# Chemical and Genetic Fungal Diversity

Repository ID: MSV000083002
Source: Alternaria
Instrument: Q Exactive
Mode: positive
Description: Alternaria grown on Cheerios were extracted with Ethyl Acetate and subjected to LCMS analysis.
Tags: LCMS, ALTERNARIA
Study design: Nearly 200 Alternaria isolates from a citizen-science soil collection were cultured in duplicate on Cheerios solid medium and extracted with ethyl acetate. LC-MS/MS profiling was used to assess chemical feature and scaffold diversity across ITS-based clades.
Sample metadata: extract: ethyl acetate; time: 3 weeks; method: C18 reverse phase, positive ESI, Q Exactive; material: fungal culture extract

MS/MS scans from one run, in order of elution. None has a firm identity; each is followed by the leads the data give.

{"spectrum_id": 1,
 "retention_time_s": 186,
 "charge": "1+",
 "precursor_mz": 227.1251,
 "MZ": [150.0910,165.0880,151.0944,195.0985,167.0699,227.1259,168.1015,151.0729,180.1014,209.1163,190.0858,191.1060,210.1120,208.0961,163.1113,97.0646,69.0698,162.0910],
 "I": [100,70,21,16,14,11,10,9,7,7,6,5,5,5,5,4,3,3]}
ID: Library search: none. No confident formula. Mass differences fit CH4O to 195.0985. Low-mass fragments fit 150.0910 C9H12NO+.

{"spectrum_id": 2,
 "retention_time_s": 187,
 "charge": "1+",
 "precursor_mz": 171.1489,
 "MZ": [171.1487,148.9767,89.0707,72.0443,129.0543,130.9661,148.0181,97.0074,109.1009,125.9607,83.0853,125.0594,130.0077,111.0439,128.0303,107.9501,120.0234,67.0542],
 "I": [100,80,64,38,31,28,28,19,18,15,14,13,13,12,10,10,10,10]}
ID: Main product ions: 109.1009 C8H13+, 89.0707 C3H9N2O+, 83.0853 C6H11+, 72.0443 C3H6NO+, 67.0542 C5H7+. Best ion formula, uncertain: C9H19N2O+. Much of the strong signal is not assigned to this ion.

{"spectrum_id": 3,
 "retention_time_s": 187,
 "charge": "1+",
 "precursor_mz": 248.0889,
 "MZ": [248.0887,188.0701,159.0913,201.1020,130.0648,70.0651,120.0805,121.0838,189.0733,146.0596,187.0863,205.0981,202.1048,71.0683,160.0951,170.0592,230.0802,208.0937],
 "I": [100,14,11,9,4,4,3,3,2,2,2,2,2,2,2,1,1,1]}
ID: Best ion formula, uncertain: C11H15NNaO4+. This scan alone may not settle the call.

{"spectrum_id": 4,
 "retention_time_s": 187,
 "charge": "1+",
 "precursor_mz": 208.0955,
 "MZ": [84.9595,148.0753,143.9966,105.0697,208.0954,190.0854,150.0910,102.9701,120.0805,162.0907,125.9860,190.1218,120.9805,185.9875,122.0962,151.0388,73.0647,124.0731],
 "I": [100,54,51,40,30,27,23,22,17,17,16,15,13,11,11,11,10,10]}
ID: Main product ions: 190.0854 C11H12NO2+, 162.0907 C10H12NO+, 150.0910 C9H12NO+, 148.0753 C9H10NO+, 120.0805 C8H10N+, 105.0697 C8H9+. The ion is C11H14NO3+.

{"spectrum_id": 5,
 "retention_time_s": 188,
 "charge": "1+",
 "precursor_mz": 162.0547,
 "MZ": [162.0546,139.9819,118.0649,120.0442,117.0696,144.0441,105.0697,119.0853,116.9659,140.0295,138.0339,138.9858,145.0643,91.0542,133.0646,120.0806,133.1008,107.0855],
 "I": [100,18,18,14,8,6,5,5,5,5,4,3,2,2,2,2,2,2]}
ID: Peaks explained: 144.0441 C9H6NO+, 120.0442 C7H6NO+, 118.0649 C8H8N+, 91.0542 C7H7+. The ion is C9H8NO2+.

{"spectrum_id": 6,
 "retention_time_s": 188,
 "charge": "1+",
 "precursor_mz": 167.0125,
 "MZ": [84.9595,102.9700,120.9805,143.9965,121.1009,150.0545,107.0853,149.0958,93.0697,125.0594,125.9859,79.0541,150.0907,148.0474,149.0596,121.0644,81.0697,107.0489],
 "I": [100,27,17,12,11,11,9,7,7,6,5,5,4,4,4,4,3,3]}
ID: Reads as inorganic or metal-containing ion.

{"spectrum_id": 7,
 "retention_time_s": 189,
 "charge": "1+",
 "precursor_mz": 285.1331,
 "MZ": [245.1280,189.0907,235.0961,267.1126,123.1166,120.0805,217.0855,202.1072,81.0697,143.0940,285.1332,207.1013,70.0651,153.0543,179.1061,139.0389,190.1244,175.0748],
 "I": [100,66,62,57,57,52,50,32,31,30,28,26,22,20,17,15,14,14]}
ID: Reads as calcium adduct ion (CaC8H25N2O6+).

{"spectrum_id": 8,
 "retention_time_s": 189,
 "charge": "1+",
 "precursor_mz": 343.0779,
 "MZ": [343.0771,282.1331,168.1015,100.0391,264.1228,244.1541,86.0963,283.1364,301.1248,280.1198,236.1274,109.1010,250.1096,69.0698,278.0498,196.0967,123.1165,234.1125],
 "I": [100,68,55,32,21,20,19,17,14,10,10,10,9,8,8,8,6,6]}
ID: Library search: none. No confident formula. Low-mass fragments fit 123.1165 C9H15+, 109.1010 C8H13+, 100.0391 C4H6NO2+, 86.0963 C5H12N+, 69.0698 C5H9+. Possible markers: 86.0963 (leucine or isoleucine immonium).

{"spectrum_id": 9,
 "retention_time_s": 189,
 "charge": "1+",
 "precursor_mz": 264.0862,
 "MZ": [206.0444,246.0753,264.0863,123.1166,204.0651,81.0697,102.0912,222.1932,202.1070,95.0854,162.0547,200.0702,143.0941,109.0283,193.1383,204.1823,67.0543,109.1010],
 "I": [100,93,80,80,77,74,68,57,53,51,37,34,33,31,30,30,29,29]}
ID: Fragment formulas: 246.0753 C13H12NO4+, 206.0444 C10H8NO4+, 204.0651 C11H10NO3+, 162.0547 C9H8NO2+, 95.0854 C7H11+, 81.0697 C6H9+. Best ion formula, uncertain: C13H14NO5+.
Possible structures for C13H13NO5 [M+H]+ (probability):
3-(2-carboxyethyl)-5-methoxy-1H-indole-2-carboxylic acid, COc1ccc2[nH]c(C(=O)O)c(CCC(=O)O)c2c1 19%
3-(3-carboxypropyl)-6-hydroxy-1H-indole-5-carboxylic acid, O=C(O)CCCc1c[nH]c2cc(O)c(C(=O)O)cc12 4%
none of these 77%

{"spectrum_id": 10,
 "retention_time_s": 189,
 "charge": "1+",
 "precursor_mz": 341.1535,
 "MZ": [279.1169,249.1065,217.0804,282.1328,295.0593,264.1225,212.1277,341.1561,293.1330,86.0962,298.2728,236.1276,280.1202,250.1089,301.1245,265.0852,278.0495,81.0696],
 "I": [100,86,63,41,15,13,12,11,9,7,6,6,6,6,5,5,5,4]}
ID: Peaks explained: 279.1169 C9H16N6NaO3+, 249.1065 C8H14N6NaO2+. C11H22N6NaO5+; most likely C11H22N6O5 as [M+Na]+. No structure assigned.
Possible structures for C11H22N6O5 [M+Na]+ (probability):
COCNc1nc(N(CO)COC)nc(N(CO)COC)n1 20%
COCN(CO)c1nc(NCO)nc(N(COC)COC)n1 17%
none of these 63%

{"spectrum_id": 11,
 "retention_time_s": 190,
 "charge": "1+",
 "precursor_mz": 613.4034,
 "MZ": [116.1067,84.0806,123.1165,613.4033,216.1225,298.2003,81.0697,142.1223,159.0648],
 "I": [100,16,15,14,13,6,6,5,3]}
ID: Peaks explained: 298.2003 C16H28NO4+, 216.1225 C10H18NO4+, 123.1165 C9H15+, 116.1067 C6H14NO+, 84.0806 C5H10N+, 81.0697 C6H9+. Best ion formula, uncertain: C32H57N2O9+.

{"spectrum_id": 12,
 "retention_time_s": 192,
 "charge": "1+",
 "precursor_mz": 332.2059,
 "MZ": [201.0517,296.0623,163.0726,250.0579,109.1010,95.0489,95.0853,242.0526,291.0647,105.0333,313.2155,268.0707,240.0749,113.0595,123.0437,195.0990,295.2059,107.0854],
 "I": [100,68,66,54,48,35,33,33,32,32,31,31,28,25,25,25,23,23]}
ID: Best ion formula, uncertain: C16H30NO6+. This scan alone may not settle the call.

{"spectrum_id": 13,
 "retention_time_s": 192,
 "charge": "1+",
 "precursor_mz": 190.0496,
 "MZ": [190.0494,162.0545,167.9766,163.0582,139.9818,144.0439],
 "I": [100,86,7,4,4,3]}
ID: [M+H]+ of C10H7NO3, probably Kynurenic acid, O=C(O)c1cc(=O)c2ccccc2[nH]1.
Possible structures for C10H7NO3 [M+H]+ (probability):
Kynurenic acid, O=C(O)c1cc(=O)c2ccccc2[nH]1 77%
none of these 23%

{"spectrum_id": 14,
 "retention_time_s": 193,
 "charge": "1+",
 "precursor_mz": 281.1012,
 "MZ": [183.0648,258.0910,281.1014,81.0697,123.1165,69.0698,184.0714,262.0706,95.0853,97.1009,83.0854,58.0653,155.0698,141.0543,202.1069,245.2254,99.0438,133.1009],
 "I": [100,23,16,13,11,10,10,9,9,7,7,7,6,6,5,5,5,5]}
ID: Assigned ions: 183.0648 C9H11O4+, 81.0697 C6H9+. C14H17O6+; most likely C14H16O6 as [M+H]+. No structure assigned.

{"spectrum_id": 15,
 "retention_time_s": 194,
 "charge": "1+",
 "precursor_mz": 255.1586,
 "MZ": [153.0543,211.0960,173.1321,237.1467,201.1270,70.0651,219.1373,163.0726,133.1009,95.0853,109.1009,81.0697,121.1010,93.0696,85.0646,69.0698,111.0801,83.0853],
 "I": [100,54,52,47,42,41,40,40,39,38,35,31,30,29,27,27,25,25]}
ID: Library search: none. No confident formula. Mass differences fit 2 H2O to 219.1373, 3 H2O to 201.1270, C6H10O4 to 109.1009. Low-mass fragments fit 153.0543 C8H9O3+, 133.1009 C10H13+, 109.1009 C8H13+, 95.0853 C7H11+, 93.0696 C7H9+, 85.0646 C5H9O+, 81.0697 C6H9+, 70.0651 C4H8N+. Possible markers: 70.0651 (proline immonium).
